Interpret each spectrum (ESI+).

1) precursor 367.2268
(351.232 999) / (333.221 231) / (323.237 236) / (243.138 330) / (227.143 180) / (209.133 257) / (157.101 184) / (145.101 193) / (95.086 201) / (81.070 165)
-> Best ion formula, uncertain: C24H31O3+. It comes off at 4.3 min.
Assigned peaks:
  81.070 C6H9+
  95.086 C7H11+
  145.101 C11H13+
  157.101 C12H13+
  209.133 C16H17+
  227.143 C16H19O+
  243.138 C16H19O2+
  323.237 C23H31O+

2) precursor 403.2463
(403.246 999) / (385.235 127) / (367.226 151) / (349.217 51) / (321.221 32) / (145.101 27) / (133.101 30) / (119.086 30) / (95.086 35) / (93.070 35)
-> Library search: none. Formula: undetermined. Mass differences fit H2O to 385.235, 2 H2O to 367.226. Fragments with one fitting formula: 145.101 C11H13+, 133.101 C10H13+, 119.086 C9H11+, 95.086 C7H11+, 93.070 C7H9+. It comes off at 4.0 min.

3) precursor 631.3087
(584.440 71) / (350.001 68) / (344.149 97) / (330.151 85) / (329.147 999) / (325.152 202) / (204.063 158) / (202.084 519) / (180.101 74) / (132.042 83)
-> Best ion formula, uncertain: C33H44N4NaO7+. It comes off at 4.3 min.
Candidates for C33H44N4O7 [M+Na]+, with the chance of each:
  CCC1=C(C)C(Cc2[nH]c(Cc3[nH]c(CC4NC(=O)C(C)=C4CCO)c(C)c3CCC(=O)O)c(CCC(=O)O)c2C)NC1=O, p=25%
  other, p=75%
Assigned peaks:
  132.042 C6H7NNaO+
  180.101 C10H14NO2+
  202.084 C10H13NNaO2+
  204.063 C9H11NNaO3+
  329.147 C16H22N2NaO4+
  344.149 C19H22NO5+

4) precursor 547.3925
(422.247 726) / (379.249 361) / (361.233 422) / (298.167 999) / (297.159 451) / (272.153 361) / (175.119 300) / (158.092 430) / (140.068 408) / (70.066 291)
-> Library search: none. Formula: undetermined. Fragments with one fitting formula: 158.092 C6H12N3O2+, 70.066 C4H8N+. It comes off at 4.1 min.

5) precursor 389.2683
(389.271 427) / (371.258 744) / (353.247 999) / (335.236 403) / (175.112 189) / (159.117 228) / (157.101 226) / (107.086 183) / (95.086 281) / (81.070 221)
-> [M+H-2H2O]+ of C24H40O6; probably CC(CCC(=O)O)C1CCC2C3C(O)C(O)C4CC(O)CCC4(C)C3CC(O)C12C or a near isomer. Likely class: Steroids and steroid derivatives. It comes off at 4.2 min.
Candidates, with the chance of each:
  3beta,7alpha,12alpha-Trihydroxychol-5-en-24-oic Acid, CC(CCC(=O)O)C1CCC2C3C(O)C=C4CC(O)CCC4(C)C3CC(O)C12C as [M+H-H2O]+, p=11%
  CC(CCC(=O)O)C1CCC2C3C(O)C(O)C4CC(O)CCC4(C)C3CC(O)C12C as [M+H-2H2O]+, p=5%
  CC(CCC(=O)O)C1CCC2C3C(=O)C(O)C4CC(O)CCC4(C)C3CCC12C as [M+H-H2O]+, p=4%
  other, p=80%
Assigned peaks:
  81.070 C6H9+
  95.086 C7H11+
  107.086 C8H11+
  157.101 C12H13+
  159.117 C12H15+
  175.112 C12H15O+
  335.236 C24H31O+
  353.247 C24H33O2+
  371.258 C24H35O3+
  389.271 C24H37O4+ precursor

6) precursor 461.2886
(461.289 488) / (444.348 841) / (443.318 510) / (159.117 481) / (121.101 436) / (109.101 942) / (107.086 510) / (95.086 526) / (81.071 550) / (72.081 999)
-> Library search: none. Formula: undetermined. Fragments with one fitting formula: 159.117 C12H15+, 121.101 C9H13+, 109.101 C8H13+, 107.086 C8H11+, 95.086 C7H11+, 81.071 C6H9+, 72.081 C4H10N+. It comes off at 4.1 min.

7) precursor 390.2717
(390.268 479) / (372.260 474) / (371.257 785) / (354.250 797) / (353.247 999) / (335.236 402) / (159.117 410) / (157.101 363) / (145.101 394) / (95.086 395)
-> [M+H-2H2O]+ of C24H40O6; probably CC(CCC(=O)O)C1CCC2C3C(O)C(O)C4CC(O)CCC4(C)C3CC(O)C12C or a near isomer. What was isolated is the M+1 isotope of that ion. It comes off at 4.2 min.

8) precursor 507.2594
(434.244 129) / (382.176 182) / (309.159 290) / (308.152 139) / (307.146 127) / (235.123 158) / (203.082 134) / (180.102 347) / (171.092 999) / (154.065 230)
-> Best ion formula, uncertain: C28H35N4O5+. It comes off at 4.0 min.
Assigned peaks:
  154.065 C11H8N+
  171.092 C11H11N2+
  180.102 C10H14NO2+
  203.082 C11H11N2O2+
  235.123 C16H15N2+
  308.152 C19H20N2O2+•
  309.159 C19H21N2O2+
  382.176 C21H24N3O4+
  434.244 C26H32N3O3+

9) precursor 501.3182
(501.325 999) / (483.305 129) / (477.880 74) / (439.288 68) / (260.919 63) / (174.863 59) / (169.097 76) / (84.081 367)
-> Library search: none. Formula: undetermined. Fragments with one fitting formula: 169.097 C8H13N2O2+, 84.081 C5H10N+. It comes off at 4.1 min.

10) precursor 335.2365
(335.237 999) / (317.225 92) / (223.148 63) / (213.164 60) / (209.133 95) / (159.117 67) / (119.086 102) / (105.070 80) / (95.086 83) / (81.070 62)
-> Best ion formula, uncertain: C24H31O+. It comes off at 3.9 min.
Assigned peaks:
  81.070 C6H9+
  95.086 C7H11+
  105.070 C8H9+
  119.086 C9H11+
  159.117 C12H15+
  209.133 C16H17+
  213.164 C16H21+
  223.148 C17H19+
  335.237 C24H31O+ precursor

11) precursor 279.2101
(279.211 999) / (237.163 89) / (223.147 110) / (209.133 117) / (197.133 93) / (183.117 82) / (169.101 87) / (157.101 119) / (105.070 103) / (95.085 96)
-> Best ion formula, uncertain: C21H27+. It comes off at 4.0 min.
Candidates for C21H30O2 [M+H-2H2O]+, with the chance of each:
  C=CC1C=C2CC(O)CCC2(C)C2CCC3(C)C(=O)CCC3C12, p=11%
  C#CC1CC2C3CC=C4CC(O)CCC4(C)C3CCC2(C)C1O, p=7%
  progesterone, CC(=O)C1CCC2C3CCC4=CC(=O)CCC4(C)C3CCC12C, p=4%
  3alpha-Hydroxytibolone, C#CC1(O)CCC2C3C(C)CC4=C(CCC(O)C4)C3CCC21C, p=3%
  other, p=75%
Assigned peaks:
  95.085 C7H11+
  105.070 C8H9+
  157.101 C12H13+
  169.101 C13H13+
  183.117 C14H15+
  197.133 C15H17+
  209.133 C16H17+
  223.147 C17H19+
  237.163 C18H21+
  279.211 C21H27+ precursor

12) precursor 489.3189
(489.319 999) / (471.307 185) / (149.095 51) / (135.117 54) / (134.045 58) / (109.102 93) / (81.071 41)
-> Best ion formula, uncertain: C27H46NaO6+. It comes off at 4.4 min.
Assigned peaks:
  81.071 C6H9+
  109.102 C8H13+
  135.117 C10H15+
  471.307 C27H44NaO5+
  489.319 C27H46NaO6+ precursor

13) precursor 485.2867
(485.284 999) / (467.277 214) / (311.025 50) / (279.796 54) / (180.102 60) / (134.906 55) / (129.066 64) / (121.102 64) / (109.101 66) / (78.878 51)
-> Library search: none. Ranked ion formulas (unconfirmed): C24H41N2O8+ (56% of fragment height); C25H37N6O4+ (56% of fragment height). Mass differences fit H2O to 467.277. Fragments with one fitting formula: 129.066 C5H9N2O2+, 121.102 C9H13+, 109.101 C8H13+. It comes off at 4.3 min.

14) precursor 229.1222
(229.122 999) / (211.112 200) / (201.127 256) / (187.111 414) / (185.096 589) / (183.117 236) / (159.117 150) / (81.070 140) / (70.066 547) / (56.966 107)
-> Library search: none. Formula: undetermined. Mass differences fit H2O to 211.112, CO to 201.127, C2H2O to 187.111, CH2O2 to 183.117. Fragments with one fitting formula: 159.117 C12H15+, 81.070 C6H9+, 70.066 C4H8N+. It comes off at 4.0 min.

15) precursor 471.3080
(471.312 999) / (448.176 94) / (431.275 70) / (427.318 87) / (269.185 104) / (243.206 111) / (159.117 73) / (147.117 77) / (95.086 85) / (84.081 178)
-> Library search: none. Formula: undetermined. Mass differences fit CO2 to 427.318. Fragments with one fitting formula: 159.117 C12H15+, 147.117 C11H15+, 95.086 C7H11+, 84.081 C5H10N+. It comes off at 4.3 min.

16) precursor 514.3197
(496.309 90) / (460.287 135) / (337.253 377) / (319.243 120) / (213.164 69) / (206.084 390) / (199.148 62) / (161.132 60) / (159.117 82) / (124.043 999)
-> Tentatively CC(CCC(=O)NCCS(C)(=O)=O)C1CCC2C3C(O)CC4CC(O)CCC4(C)C3CC(O)C12C or a related isomer (C27H47NO6S, [M+H]+). It comes off at 4.1 min.
Candidates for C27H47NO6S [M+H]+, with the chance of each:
  CC(CCC(=O)NCCS(C)(=O)=O)C1CCC2C3C(O)CC4CC(O)CCC4(C)C3CC(O)C12C, p=25%
  CC(CCC(=O)NCCS(C)(=O)=O)C1CCC2C3C(O)C(O)C4CC(O)CCC4(C)C3CCC12C (in silico), p=6%
  other, p=69%
Assigned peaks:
  124.043 C3H10NO2S+
  159.117 C12H15+
  161.132 C12H17+
  199.148 C15H19+
  206.084 C8H16NO3S+
  213.164 C16H21+
  319.243 C24H31+
  337.253 C24H33O+
  460.287 C27H42NO3S+
  496.309 C27H46NO5S+

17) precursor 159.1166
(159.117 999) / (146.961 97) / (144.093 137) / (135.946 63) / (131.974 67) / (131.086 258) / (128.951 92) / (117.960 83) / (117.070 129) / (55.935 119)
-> Best ion formula, uncertain: C12H15+. A better scan would help confirm this. It comes off at 3.9 min.

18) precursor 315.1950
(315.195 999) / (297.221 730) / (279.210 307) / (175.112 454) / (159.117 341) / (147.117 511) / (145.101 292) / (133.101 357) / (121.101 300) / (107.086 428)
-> Composition C20H27O3+; not identified further. It comes off at 4.0 min.
Assigned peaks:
  107.086 C8H11+
  121.101 C9H13+
  133.101 C10H13+
  145.101 C11H13+
  147.117 C11H15+
  159.117 C12H15+
  175.112 C12H15O+
  315.195 C20H27O3+ precursor

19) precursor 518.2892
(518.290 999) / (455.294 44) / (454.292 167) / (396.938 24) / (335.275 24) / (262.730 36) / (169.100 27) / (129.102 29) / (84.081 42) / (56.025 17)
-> Best ion formula, uncertain: C27H45NNaO5S+. A better scan would help confirm this. It comes off at 4.1 min.
Assigned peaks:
  84.081 C5H10N+
  454.292 C26H41NNaO4+
  518.290 C27H45NNaO5S+ precursor

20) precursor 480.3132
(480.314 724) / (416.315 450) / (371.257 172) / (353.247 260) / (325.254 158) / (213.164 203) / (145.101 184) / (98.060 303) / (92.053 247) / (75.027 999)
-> Ion C27H46NO4S+, likely [M+H]+ of C27H45NO4S; structure open. Likely class: Steroids and steroid derivatives. A better scan would help confirm this. It comes off at 4.4 min.
Candidates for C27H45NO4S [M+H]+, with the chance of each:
  CSCCNC(=O)CCC(C)C1CCC2C3C(O)CC4CC(O)CCC4(C)C3CC(=O)C12C (in silico), p=18%
  other, p=82%
Assigned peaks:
  75.027 C3H7S+
  92.053 C3H10NS+
  98.060 C5H8NO+
  145.101 C11H13+
  213.164 C16H21+
  325.254 C23H33O+
  353.247 C24H33O2+
  416.315 C26H42NO3+
  480.314 C27H46NO4S+ precursor

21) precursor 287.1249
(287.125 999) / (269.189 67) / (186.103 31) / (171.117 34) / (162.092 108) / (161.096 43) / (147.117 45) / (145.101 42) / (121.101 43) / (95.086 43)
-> Best ion formula, uncertain: C15H20NaO4+. It comes off at 4.0 min.
Assigned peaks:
  95.086 C7H11+
  121.101 C9H13+
  145.101 C11H13+
  147.117 C11H15+
  161.096 C11H13O+
  171.117 C13H15+
  186.103 C13H14O+•
  287.125 C15H20NaO4+ precursor

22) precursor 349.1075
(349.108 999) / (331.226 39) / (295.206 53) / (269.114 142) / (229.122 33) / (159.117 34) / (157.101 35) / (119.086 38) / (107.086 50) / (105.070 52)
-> Ion C16H22NaO5S+, likely [M+Na]+ of C16H22O5S; structure open. A better scan would help confirm this. It comes off at 4.1 min.
Assigned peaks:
  105.070 C8H9+
  107.086 C8H11+
  119.086 C9H11+
  157.101 C12H13+
  159.117 C12H15+
  269.114 C15H18NaO3+
  349.108 C16H22NaO5S+ precursor

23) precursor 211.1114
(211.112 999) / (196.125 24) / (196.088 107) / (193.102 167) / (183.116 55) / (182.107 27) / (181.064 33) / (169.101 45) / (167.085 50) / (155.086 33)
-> Ion C15H15O+, likely [M+H]+ of C15H14O; structure open. It comes off at 4.4 min.
Assigned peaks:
  155.086 C12H11+
  167.085 C13H11+
  169.101 C13H13+
  183.116 C14H15+
  193.102 C15H13+
  196.088 C14H12O+•
  211.112 C15H15O+ precursor

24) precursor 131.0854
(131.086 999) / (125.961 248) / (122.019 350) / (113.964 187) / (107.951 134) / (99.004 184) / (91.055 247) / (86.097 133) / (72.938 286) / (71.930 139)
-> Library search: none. Formula: undetermined. Fragments with one fitting formula: 91.055 C7H7+. It comes off at 4.2 min.

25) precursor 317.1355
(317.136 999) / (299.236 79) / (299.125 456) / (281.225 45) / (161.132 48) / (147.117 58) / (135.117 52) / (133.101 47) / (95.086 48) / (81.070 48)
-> Ion C16H22NaO5+, likely [M+Na]+ of C16H22O5; structure open. It comes off at 4.2 min.
Assigned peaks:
  81.070 C6H9+
  95.086 C7H11+
  133.101 C10H13+
  135.117 C10H15+
  147.117 C11H15+
  161.132 C12H17+
  299.125 C16H20NaO4+
  317.136 C16H22NaO5+ precursor

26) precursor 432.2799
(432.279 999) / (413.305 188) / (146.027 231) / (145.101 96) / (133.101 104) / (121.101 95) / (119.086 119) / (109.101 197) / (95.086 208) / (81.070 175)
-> Best ion formula, uncertain: C24H40NaO5+. What was isolated is the M+1 isotope of that ion. It comes off at 4.3 min.

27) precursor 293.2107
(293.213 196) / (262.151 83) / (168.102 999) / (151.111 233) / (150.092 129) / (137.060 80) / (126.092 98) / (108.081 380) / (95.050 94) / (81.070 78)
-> Composition C18H29O3+; not identified further. Some main peaks are unassigned, so the spectrum may be mixed. It comes off at 4.2 min.

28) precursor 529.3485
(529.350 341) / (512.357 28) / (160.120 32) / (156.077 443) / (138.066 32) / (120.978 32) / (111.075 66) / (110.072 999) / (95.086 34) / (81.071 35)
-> Best ion formula, uncertain: C30H46N3O5+. What was isolated is the M+1 isotope of that ion. It comes off at 3.9 min.

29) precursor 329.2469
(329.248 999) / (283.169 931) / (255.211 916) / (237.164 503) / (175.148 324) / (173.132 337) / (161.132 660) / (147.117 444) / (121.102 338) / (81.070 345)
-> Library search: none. Formula: undetermined. Fragments with one fitting formula: 173.132 C13H17+, 161.132 C12H17+, 147.117 C11H15+, 121.102 C9H13+, 81.070 C6H9+. It comes off at 4.4 min.

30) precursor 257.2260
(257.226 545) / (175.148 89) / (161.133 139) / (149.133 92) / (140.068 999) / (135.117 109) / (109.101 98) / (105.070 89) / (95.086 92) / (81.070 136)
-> Composition C19H29+; not identified further. It comes off at 4.1 min.

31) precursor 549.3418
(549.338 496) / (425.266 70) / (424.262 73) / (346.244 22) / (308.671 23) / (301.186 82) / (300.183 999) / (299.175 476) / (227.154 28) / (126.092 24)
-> Ion C32H45N4O4+, likely [M+H]+ of C32H44N4O4; structure open. A better scan would help confirm this. It comes off at 4.3 min.
Assigned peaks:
  299.175 C18H23N2O2+
  300.183 C18H24N2O2+•
  549.338 C32H45N4O4+ precursor

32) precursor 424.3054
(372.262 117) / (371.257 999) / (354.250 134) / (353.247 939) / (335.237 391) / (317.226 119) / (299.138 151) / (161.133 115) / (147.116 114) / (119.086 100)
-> [M+NH4]+ of C24H38O5; probably 3-Dehydrocholic acid, CC(CCC(=O)O)C1CCC2C3C(O)CC4CC(=O)CCC4(C)C3CC(O)C12C or a near isomer. Likely class: Steroids and steroid derivatives. It comes off at 4.3 min.
Candidates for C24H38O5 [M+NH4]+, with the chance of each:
  3-Dehydrocholic acid, CC(CCC(=O)O)C1CCC2C3C(O)CC4CC(=O)CCC4(C)C3CC(O)C12C, p=38%
  other, p=62%
Assigned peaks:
  119.086 C9H11+
  147.116 C11H15+
  161.133 C12H17+
  335.237 C24H31O+
  353.247 C24H33O2+
  371.257 C24H35O3+

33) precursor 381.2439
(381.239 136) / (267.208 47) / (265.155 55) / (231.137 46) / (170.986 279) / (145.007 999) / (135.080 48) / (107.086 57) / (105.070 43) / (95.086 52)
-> Composition C25H33O3+; not identified further. A better scan would help confirm this. Some main peaks are unassigned, so the spectrum may be mixed. It comes off at 4.2 min.

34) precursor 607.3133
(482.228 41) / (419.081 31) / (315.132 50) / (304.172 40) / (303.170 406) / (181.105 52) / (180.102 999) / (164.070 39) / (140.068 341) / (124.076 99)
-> Ion C33H43N4O7+, likely [M+H]+ of C33H42N4O7; structure open. It comes off at 4.2 min.
Assigned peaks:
  124.076 C7H10NO+
  180.102 C10H14NO2+
  303.170 C17H23N2O3+
  482.228 C26H32N3O6+

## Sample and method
Organism or sample type: Rattus norvegicus
Instrument: Q Exactive
Preparation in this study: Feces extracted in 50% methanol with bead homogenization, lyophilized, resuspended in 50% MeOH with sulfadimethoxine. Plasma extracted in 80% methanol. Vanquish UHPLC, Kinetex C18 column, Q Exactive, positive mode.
Material: feces
Sleep: sleep deprivation
Time: time point 3
Extract: methanol-water methanol-water (1:1)
Treatment: control diet
Method: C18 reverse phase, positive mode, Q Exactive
Latitude and longitude as deposited: 42.06 N, 87.67 W
Strain: Sprague Dawley
Dataset: ONR Primary - Stool and Plasma
Keywords: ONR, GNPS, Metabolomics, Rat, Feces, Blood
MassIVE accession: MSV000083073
